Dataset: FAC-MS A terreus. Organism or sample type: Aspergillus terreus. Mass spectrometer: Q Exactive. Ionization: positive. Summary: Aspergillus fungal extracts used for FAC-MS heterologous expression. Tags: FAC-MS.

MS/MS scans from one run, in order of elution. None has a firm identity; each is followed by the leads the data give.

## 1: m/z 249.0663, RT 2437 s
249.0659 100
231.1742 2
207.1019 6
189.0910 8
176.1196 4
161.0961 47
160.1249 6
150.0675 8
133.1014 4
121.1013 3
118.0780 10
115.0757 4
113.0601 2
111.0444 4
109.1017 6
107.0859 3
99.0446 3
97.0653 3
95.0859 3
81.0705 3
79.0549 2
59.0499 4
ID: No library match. Formula: undetermined. Fragments with one fitting formula: 161.0961 C11H13O+, 133.1014 C10H13+, 121.1013 C9H13+, 111.0444 C6H7O2+, 107.0859 C8H11+, 97.0653 C6H9O+, 95.0859 C7H11+, 81.0705 C6H9+.

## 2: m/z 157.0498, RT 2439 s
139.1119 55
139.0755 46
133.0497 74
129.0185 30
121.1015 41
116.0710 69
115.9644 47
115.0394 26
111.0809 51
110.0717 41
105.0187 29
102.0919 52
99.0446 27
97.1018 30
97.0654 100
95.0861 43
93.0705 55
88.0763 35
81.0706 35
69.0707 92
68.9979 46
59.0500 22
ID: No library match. Formula: undetermined. Fragments with one fitting formula: 129.0185 C5H5O4+, 115.0394 C5H7O3+, 105.0187 C3H5O4+, 99.0446 C5H7O2+, 97.0654 C6H9O+.

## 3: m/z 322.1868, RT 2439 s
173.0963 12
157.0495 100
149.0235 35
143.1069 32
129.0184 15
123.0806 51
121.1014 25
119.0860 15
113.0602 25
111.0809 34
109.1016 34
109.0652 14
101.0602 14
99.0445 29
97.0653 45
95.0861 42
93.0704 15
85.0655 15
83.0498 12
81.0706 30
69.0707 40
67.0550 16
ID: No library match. Formula: undetermined. Fragments with one fitting formula: 143.1069 C8H15O2+, 121.1014 C9H13+, 119.0860 C9H11+, 113.0602 C6H9O2+, 111.0809 C7H11O+, 109.1016 C8H13+, 109.0652 C7H9O+, 101.0602 C5H9O2+, 99.0445 C5H7O2+, 97.0653 C6H9O+, 95.0861 C7H11+, 93.0704 C7H9+.

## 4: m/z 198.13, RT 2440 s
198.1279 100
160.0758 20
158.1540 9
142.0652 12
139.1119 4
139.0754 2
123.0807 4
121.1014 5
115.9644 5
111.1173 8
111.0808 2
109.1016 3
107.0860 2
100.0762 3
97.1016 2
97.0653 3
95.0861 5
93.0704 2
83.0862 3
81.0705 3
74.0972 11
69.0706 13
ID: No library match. Formula: undetermined. Fragments with one fitting formula: 121.1014 C9H13+, 111.1173 C8H15+, 109.1016 C8H13+, 107.0860 C8H11+, 97.1016 C7H13+, 95.0861 C7H11+, 93.0704 C7H9+.

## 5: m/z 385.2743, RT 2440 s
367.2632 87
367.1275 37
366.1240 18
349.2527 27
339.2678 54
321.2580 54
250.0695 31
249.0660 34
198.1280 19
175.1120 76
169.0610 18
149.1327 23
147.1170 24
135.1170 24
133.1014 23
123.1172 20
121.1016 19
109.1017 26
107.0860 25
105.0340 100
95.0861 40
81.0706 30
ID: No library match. Formula: undetermined. Fragments with one fitting formula: 169.0610 C7H9N2O3+, 149.1327 C11H17+, 147.1170 C11H15+, 135.1170 C10H15+, 133.1014 C10H13+, 123.1172 C9H15+, 121.1016 C9H13+, 109.1017 C8H13+, 107.0860 C8H11+, 95.0861 C7H11+.

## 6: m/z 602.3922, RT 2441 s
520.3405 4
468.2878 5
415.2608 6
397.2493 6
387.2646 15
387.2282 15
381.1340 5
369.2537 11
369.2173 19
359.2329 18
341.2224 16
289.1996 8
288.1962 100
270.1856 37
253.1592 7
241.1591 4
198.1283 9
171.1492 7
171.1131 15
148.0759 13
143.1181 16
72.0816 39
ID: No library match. Formula: undetermined. Fragments with one fitting formula: 171.1492 C9H19N2O+, 171.1131 C8H15N2O2+, 143.1181 C7H15N2O+.

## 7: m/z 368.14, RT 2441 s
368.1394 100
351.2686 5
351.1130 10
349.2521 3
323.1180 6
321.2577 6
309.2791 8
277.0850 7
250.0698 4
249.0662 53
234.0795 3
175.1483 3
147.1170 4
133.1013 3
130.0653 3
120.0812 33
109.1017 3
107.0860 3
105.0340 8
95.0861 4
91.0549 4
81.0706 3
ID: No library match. Formula: undetermined. Fragments with one fitting formula: 147.1170 C11H15+, 133.1013 C10H13+, 130.0653 C9H8N+, 120.0812 C8H10N+, 109.1017 C8H13+, 107.0860 C8H11+, 95.0861 C7H11+. Commonly read as 120.0812 (phenylalanine immonium), though other structures fit.

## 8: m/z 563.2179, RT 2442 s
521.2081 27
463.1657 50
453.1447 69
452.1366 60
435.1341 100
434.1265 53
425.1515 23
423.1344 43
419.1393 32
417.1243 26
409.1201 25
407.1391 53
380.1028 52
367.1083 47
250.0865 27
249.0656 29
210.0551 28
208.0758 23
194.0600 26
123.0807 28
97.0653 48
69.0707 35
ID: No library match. Formula: undetermined. Fragments with one fitting formula: 123.0807 C8H11O+, 97.0653 C6H9O+.
